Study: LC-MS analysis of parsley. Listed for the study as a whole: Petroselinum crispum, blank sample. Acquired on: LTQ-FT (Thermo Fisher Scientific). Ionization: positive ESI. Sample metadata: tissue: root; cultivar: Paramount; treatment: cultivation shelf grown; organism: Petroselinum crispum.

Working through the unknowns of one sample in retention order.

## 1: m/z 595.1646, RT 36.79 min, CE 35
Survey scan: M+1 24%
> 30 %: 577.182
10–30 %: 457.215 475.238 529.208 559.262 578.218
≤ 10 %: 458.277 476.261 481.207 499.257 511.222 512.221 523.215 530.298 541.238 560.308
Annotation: Tentative composition C27H31O15+. This scan alone may not settle the call. Much of the strong signal is not assigned to this ion.

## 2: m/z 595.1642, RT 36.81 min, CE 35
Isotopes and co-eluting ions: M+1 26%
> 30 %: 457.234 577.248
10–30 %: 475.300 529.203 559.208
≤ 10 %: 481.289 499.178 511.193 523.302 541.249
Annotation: Tentative composition C27H31O15+. This scan alone may not settle the call. Much of the strong signal is not assigned to this ion.

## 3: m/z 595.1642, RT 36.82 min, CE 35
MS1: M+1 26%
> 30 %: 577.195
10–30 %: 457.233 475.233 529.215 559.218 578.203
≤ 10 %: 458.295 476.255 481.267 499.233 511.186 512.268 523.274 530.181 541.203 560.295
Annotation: Tentative composition C27H31O15+. This scan alone may not settle the call. Much of the strong signal is not assigned to this ion.

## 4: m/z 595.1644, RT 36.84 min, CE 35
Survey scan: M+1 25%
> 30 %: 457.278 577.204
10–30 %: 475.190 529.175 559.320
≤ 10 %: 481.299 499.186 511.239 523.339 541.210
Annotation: Tentative composition C27H31O15+. This scan alone may not settle the call. Much of the strong signal is not assigned to this ion.

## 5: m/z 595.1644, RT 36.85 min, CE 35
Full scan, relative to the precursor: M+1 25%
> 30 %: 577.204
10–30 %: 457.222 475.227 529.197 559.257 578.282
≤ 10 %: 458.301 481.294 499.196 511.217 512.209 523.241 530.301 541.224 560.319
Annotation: Tentative composition C27H31O15+. This scan alone may not settle the call. Much of the strong signal is not assigned to this ion.

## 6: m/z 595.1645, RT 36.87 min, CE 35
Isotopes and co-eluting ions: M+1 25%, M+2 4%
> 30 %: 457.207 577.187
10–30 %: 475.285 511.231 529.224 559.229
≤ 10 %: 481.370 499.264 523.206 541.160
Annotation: Tentative composition C27H31O15+. This scan alone may not settle the call. Much of the strong signal is not assigned to this ion.

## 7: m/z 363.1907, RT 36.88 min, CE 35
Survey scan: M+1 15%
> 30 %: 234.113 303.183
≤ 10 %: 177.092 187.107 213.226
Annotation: Tentative formulas, best first: C19H27N2O5+ (89% of fragment height). If right, neutral C19H26N2O5, [M+H]+. If C19H27N2O5+: assigned ions: 234.113 C13H16NO3+, 187.107 C8H15N2O3+. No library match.

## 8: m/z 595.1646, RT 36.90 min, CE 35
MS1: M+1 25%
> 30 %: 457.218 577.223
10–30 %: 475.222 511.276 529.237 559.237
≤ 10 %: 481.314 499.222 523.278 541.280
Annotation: Tentative composition C27H31O15+. This scan alone may not settle the call. Much of the strong signal is not assigned to this ion.

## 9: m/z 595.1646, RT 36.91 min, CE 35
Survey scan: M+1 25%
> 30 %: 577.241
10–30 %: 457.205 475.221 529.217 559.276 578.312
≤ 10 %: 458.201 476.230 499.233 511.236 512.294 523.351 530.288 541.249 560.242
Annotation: Tentative composition C27H31O15+. This scan alone may not settle the call. Much of the strong signal is not assigned to this ion.

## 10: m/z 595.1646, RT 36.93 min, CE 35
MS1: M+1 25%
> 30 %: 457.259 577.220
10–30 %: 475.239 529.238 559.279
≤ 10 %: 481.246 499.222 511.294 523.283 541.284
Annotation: Tentative composition C27H31O15+. This scan alone may not settle the call. Much of the strong signal is not assigned to this ion.

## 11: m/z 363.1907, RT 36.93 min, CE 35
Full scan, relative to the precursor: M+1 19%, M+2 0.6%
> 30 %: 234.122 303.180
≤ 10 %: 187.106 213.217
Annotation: Tentative formulas, best first: C15H33NaO6P+ (85% of fragment height). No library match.

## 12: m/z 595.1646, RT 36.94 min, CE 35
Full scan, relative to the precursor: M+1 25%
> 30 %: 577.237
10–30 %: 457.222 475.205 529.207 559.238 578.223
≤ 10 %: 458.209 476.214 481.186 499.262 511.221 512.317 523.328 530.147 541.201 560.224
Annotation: Tentative composition C27H31O15+. This scan alone may not settle the call. Much of the strong signal is not assigned to this ion.

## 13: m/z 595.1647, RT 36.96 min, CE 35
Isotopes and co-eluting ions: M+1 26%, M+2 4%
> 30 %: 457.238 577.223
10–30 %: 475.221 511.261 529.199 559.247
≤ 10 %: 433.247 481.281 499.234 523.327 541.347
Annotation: Tentative composition C27H31O15+. This scan alone may not settle the call. Much of the strong signal is not assigned to this ion.

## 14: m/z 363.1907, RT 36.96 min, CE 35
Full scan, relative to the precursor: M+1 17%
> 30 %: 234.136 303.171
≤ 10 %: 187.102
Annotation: Tentative formulas, best first: C19H27N2O5+ (85% of fragment height). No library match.

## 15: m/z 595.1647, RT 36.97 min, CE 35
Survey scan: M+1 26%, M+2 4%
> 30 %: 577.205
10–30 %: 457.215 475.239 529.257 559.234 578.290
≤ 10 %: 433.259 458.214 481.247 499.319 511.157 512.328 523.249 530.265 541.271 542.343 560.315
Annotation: Tentative composition C27H31O15+. This scan alone may not settle the call. Much of the strong signal is not assigned to this ion.

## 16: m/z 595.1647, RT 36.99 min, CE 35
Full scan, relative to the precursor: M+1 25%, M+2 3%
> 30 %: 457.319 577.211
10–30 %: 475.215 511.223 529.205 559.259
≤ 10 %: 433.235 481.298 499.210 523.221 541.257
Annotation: Tentative composition C27H31O15+. This scan alone may not settle the call. Much of the strong signal is not assigned to this ion.

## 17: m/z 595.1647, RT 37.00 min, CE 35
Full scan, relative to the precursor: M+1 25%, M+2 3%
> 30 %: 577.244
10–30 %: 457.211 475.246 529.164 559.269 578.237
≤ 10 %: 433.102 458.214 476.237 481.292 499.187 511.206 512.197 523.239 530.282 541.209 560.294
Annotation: Tentative composition C27H31O15+. This scan alone may not settle the call. Much of the strong signal is not assigned to this ion.

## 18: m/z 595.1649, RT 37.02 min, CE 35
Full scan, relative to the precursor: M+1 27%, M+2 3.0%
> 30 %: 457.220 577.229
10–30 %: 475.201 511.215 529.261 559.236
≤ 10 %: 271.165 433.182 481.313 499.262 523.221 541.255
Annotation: Tentative composition C27H31O15+. This scan alone may not settle the call. Much of the strong signal is not assigned to this ion.

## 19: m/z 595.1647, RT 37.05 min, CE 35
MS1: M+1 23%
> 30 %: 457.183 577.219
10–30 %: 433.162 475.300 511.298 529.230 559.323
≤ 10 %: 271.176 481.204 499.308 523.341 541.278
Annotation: Tentative composition C27H31O15+. This scan alone may not settle the call. Much of the strong signal is not assigned to this ion.

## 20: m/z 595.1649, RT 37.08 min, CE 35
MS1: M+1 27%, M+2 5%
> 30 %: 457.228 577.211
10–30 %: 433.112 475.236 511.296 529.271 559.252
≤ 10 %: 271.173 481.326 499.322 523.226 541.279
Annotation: Tentative composition C27H31O15+. Much of the strong signal is not assigned to this ion.

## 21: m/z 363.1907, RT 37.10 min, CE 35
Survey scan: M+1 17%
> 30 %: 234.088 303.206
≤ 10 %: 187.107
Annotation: Tentative formulas, best first: C19H27N2O5+ (90% of fragment height). If right, neutral C19H26N2O5, [M+H]+. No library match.

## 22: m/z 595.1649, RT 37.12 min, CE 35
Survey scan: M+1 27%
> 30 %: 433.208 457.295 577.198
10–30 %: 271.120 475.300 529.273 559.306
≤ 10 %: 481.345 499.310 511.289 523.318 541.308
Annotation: Tentative composition C27H31O15+. This scan alone may not settle the call. Much of the strong signal is not assigned to this ion.
